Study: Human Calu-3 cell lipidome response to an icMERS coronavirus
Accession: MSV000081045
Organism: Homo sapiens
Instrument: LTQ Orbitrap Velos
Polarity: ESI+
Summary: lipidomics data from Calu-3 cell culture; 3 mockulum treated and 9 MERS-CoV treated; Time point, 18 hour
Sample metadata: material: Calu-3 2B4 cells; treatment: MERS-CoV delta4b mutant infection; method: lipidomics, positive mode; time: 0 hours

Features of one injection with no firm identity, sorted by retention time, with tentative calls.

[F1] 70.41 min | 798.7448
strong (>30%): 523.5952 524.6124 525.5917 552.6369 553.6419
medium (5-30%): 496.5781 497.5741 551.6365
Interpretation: Tentative composition C49H98NO6+. What was isolated is the M+2 isotope of that ion.

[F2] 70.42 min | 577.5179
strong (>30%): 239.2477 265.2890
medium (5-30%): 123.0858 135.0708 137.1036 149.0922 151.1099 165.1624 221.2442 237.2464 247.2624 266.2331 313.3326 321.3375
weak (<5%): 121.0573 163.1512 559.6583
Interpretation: Tentative composition C37H69O4+.

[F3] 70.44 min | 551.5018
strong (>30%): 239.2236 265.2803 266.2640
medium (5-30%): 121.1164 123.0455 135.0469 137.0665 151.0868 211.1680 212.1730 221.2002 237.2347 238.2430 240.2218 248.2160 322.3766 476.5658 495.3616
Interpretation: Tentative composition C35H67O4+. A better scan would help confirm this.

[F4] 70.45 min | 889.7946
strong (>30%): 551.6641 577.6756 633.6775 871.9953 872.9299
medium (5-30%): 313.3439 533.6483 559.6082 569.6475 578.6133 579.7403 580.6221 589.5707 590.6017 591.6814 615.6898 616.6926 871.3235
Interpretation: Tentative composition C55H105N2O6+. Another ion of the same compound would help confirm this.

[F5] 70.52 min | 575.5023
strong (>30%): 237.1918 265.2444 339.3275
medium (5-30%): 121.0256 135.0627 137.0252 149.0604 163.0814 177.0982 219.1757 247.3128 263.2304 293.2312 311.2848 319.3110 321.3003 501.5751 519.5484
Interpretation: Tentative composition C37H67O4+. A better scan would help confirm this. Some main peaks are unassigned, so the spectrum may be mixed.

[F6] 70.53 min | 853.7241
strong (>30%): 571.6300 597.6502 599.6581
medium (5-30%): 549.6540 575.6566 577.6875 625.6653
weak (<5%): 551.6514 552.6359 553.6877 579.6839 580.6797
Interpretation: Ion formula C53H98NaO6+; adduct and structure open. A better scan would help confirm this.

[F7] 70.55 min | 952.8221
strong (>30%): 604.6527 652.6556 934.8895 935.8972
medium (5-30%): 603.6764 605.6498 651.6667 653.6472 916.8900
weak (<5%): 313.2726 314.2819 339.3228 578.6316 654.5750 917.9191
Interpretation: Tentative composition C61H108NO6+. What was isolated is the M+2 isotope of that ion.

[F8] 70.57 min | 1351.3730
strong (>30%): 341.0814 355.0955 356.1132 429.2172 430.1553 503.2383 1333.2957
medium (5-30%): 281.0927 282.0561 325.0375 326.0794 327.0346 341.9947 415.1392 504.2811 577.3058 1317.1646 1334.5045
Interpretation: Likely siloxane background ion. A better scan would help confirm this. Confidence 0.93.

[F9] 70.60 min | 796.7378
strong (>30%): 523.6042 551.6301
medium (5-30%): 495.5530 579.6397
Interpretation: Ion formula C49H98NO6+; adduct and structure open. A better scan would help confirm this.

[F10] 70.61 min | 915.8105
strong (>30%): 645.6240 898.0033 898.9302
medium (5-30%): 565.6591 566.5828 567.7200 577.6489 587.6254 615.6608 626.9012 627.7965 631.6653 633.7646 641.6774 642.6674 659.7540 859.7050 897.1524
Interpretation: Tentative composition C57H107N2O6+. Another ion of the same compound would help confirm this.

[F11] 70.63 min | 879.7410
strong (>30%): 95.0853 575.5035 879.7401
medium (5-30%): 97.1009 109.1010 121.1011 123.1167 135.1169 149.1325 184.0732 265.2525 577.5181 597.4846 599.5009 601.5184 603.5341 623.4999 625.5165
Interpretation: Low-mass fragments fit 149.1325 C11H17+, 135.1169 C10H15+, 123.1167 C9H15+, 121.1011 C9H13+, 109.1010 C8H13+, 97.1009 C7H13+, 95.0853 C7H11+.

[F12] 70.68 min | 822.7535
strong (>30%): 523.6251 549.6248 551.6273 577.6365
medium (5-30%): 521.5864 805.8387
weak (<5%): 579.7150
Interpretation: Tentative composition C51H100NO6+. A better scan would help confirm this.

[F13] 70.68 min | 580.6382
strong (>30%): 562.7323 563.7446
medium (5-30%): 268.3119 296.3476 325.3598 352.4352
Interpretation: Likely inorganic or metal-containing ion. Confidence 0.80.

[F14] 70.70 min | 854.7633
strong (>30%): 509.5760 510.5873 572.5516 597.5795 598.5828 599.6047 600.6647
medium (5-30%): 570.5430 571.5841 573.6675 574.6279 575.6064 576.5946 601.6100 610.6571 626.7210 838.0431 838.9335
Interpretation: Tentative composition C55H100NO5+. Another ion of the same compound would help confirm this.

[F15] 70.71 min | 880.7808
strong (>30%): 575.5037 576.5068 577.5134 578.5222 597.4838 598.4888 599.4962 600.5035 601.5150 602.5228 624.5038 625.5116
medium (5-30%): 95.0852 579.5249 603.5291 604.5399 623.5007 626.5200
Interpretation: Low-mass fragments fit 95.0852 C7H11+.
